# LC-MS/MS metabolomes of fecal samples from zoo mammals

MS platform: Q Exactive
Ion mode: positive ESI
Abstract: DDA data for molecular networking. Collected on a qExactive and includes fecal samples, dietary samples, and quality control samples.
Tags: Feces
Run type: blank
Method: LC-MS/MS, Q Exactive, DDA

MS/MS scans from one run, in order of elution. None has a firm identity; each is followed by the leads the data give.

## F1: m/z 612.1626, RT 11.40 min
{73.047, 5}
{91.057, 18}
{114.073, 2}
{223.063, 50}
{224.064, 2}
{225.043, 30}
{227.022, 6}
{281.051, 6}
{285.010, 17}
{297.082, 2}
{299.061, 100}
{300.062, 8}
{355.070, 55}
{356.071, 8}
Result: Likely siloxane background ion. (p = 0.95)

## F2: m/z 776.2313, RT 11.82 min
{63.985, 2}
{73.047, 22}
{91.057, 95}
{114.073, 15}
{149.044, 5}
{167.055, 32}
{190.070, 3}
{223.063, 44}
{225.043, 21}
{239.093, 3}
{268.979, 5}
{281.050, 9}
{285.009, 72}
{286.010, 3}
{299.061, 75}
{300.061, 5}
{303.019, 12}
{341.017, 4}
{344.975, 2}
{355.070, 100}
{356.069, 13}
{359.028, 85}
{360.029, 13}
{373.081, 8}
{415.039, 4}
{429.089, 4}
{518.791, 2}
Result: Likely siloxane background ion. (p = 0.95)

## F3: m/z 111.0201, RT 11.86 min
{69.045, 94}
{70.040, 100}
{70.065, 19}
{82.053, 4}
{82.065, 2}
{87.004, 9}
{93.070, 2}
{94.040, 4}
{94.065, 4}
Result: Unassigned.

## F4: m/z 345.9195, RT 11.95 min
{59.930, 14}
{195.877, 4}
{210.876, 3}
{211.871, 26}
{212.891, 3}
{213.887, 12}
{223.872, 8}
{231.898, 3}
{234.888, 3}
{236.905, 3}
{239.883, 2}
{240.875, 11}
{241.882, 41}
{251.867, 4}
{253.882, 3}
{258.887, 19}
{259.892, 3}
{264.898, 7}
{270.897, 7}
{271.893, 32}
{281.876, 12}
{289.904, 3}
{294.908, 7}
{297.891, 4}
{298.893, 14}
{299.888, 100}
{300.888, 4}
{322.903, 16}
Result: Likely inorganic or metal-containing ion. (p = 0.80)

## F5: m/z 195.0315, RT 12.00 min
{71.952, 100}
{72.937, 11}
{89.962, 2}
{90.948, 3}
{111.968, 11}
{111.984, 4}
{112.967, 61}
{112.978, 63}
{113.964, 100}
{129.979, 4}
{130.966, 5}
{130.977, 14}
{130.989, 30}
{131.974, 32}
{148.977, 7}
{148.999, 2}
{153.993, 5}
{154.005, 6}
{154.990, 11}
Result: Likely inorganic or metal-containing ion. (p = 0.80)

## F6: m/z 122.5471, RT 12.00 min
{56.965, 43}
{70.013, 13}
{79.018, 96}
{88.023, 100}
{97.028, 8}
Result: Unassigned.

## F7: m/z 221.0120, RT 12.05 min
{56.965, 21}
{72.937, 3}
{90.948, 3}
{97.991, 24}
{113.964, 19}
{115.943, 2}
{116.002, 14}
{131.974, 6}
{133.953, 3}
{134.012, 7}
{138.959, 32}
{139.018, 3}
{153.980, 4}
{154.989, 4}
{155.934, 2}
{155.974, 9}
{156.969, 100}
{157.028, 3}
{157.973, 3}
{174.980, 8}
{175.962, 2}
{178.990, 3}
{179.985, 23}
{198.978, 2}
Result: Likely inorganic or metal-containing ion. (p = 0.80)

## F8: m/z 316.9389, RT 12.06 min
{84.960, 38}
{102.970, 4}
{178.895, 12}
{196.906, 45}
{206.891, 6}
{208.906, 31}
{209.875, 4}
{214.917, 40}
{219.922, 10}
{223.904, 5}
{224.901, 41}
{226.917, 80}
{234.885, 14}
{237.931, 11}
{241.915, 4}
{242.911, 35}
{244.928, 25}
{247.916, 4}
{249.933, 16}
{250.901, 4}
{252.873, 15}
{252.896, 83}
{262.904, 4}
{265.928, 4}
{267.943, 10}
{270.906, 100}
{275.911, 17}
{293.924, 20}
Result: Likely inorganic or metal-containing ion. (p = 0.80)

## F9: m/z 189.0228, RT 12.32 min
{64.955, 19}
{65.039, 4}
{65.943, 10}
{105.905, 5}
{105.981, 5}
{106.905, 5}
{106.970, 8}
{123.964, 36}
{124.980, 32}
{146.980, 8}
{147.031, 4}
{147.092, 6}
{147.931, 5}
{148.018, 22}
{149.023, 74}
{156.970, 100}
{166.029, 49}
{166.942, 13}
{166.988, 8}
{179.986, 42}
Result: Likely inorganic or metal-containing ion. (p = 0.65)

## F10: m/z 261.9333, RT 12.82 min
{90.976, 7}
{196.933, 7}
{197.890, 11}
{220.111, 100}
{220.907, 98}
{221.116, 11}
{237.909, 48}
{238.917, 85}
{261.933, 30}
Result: Likely inorganic or metal-containing ion. (p = 0.80)

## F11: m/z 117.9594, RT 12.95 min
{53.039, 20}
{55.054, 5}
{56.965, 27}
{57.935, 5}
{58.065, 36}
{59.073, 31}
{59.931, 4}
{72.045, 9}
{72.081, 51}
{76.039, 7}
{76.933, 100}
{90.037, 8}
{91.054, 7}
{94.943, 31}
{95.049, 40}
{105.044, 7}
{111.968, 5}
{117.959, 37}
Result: Likely inorganic or metal-containing ion. (p = 0.80)

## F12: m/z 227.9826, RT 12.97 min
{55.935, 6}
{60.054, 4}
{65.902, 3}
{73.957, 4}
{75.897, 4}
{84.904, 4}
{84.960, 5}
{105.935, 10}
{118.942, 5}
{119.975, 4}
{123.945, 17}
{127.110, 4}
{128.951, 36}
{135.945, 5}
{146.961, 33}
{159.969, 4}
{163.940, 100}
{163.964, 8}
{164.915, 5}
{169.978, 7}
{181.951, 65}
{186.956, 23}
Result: Likely inorganic or metal-containing ion. (p = 0.80)

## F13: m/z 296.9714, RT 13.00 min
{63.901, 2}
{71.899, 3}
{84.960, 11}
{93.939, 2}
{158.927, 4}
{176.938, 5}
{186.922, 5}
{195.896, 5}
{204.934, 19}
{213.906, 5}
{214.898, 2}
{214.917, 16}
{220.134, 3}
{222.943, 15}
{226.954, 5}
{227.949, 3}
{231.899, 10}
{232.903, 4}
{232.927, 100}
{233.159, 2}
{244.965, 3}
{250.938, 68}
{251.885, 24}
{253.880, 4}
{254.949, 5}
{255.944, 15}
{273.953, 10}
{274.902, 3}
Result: Likely inorganic or metal-containing ion. (p = 0.80)

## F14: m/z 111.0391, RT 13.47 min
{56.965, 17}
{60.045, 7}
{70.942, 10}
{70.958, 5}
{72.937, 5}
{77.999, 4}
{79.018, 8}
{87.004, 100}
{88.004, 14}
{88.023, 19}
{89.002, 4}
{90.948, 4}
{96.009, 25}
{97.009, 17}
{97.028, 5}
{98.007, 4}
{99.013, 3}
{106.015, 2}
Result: No confident match or formula.

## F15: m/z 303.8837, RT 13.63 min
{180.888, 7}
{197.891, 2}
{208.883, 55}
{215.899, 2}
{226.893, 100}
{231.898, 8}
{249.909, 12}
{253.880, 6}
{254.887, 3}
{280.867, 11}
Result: Likely inorganic or metal-containing ion. (p = 0.80)

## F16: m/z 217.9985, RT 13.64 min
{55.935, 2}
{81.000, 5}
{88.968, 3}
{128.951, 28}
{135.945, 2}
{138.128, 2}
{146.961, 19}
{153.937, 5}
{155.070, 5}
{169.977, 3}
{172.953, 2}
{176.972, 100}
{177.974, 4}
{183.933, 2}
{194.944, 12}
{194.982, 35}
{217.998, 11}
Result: Likely inorganic or metal-containing ion. (p = 0.80)

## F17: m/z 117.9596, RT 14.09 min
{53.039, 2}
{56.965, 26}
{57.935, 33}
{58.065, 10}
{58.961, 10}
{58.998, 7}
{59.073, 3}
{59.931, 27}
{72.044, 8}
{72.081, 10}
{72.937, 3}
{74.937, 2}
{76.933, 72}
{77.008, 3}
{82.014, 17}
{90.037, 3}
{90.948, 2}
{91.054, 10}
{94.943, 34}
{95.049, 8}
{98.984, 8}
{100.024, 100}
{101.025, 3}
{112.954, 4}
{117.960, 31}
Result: Unknown.

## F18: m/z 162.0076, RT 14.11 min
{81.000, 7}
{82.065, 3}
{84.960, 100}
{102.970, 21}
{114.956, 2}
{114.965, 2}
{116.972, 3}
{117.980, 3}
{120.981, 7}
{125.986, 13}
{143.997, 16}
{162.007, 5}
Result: Likely inorganic or metal-containing ion. (p = 0.80)

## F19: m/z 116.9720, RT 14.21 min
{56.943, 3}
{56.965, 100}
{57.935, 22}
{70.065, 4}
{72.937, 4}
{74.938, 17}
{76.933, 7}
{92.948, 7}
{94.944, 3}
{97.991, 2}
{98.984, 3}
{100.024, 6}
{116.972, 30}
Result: Likely inorganic or metal-containing ion. (p = 0.80)
